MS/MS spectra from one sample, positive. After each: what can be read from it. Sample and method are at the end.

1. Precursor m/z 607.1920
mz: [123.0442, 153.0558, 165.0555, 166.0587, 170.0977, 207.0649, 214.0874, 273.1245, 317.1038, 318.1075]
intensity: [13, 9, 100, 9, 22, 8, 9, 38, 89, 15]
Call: Fragments with one fitting formula: 170.0977 C12H12N+, 153.0558 C8H9O3+. Elutes at 226 s.

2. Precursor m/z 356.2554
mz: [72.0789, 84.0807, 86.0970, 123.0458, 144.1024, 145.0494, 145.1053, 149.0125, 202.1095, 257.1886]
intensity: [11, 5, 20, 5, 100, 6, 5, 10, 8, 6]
label: [null, "C5H10N+", "C5H12N+", null, "C7H14NO2+", "C6H9O4+", null, null, null, null]
Call: Ion C18H34N3O4+, likely [M+H]+ of C18H33N3O4; structure open. Likely class: Carboxylic acids and derivatives. (p = 0.86). Elutes at 215 s.

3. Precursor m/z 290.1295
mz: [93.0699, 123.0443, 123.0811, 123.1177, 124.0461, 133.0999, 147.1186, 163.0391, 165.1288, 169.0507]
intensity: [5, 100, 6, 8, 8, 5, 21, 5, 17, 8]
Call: Fragments with one fitting formula: 123.1177 C9H15+, 123.0811 C8H11O+. Elutes at 241 s.

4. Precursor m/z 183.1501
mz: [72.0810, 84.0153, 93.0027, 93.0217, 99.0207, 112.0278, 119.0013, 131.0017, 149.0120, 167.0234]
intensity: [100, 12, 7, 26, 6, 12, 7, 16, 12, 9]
label: ["C4H10N+", null, null, null, null, null, null, null, null, null]
Call: Ion formula probably C10H19N2O+. (p = 0.79). Elutes at 220 s.

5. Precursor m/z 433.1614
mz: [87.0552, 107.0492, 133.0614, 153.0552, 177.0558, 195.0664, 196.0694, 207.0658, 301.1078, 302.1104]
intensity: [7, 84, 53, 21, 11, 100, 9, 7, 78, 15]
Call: Fragments with one fitting formula: 153.0552 C8H9O3+, 87.0552 C3H7N2O+. Ranked ion formulas (unconfirmed): C21H25N2O8+, score 0.15. Elutes at 214 s.

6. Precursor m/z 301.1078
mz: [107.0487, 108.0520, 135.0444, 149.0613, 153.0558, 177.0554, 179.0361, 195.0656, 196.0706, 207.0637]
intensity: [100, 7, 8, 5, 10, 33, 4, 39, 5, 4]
label: ["C7H7O+", null, "C8H7O2+", null, "C8H9O3+", "C10H9O3+", null, "C10H11O4+", null, null]
Call: Ion C17H17O5+, likely [M+H]+ of C17H16O5; structure open. (p = 0.88). Elutes at 219 s.

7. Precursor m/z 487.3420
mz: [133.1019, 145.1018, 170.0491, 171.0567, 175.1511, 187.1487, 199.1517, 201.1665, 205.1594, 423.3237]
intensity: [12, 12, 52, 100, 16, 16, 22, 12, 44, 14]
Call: Losses from the precursor: CH2O2 + H2O to 423.3237. Fragments with one fitting formula: 145.1018 C11H13+, 133.1019 C10H13+. Elutes at 278 s.

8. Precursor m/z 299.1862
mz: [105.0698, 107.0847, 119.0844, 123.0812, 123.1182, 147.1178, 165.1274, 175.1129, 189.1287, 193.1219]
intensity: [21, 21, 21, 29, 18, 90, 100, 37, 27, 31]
label: ["C8H9+", null, null, "C8H11O+", null, "C11H15+", "C11H17O+", null, "C13H17O+", "C12H17O2+"]
Call: Ion C16H27O5+, likely [M+H]+ of C16H26O5; structure open. (p = 0.80). Elutes at 305 s.

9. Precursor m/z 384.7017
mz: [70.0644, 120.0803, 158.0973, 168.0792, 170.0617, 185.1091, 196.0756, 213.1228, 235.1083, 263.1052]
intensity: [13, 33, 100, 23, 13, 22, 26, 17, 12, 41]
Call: Fragments with one fitting formula: 158.0973 C11H12N+, 120.0803 C8H10N+, 70.0644 C4H8N+. Elutes at 201 s.

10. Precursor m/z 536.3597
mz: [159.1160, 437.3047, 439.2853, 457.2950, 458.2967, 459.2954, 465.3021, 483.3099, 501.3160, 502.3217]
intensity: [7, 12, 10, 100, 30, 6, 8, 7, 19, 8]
label: [null, "C29H41O3+ (loss of CH9NO4)", "C28H39O4+ (loss of C2H11NO3)", "C28H41O5+ (loss of C2H9NO2)", null, null, "C30H41O4+ (loss of H9NO3)", "C30H43O5+ (loss of 2 H2O + NH3)", null, null]
Call: Ion formula probably C30H50NO7+. (p = 0.74). Elutes at 272 s.

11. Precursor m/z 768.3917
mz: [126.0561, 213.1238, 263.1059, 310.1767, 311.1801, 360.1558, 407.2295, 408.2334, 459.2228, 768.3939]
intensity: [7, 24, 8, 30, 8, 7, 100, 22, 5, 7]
label: ["C6H8NO2+", "C10H17N2O3+", null, null, null, null, null, null, null, "C38H54N7O10+ (precursor)"]
Call: Ion C38H54N7O10+, likely [M+H]+ of C38H53N7O10; structure open. (p = 0.74). Elutes at 201 s.

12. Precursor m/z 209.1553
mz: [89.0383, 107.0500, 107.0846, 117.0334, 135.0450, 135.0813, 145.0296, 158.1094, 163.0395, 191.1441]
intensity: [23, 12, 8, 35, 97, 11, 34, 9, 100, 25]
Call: Ion C13H21O2+, likely [M+H]+ of C13H20O2; structure open. Some main peaks are unassigned, so the spectrum may be mixed. Elutes at 245 s.

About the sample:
Source given for the study: food metagenome
MS platform: maXis
This injection: extract: methanol; latitude and longitude as deposited: 33.09 N, 116.64 W; time: day 90 of fermentation; method: C18 reverse phase, positive ESI, maXis Impact HD; material: particulate matter from fermenting juice; strain: apple variety Granny
Dataset: GFOP - Food - Plate1-26;28
Accession: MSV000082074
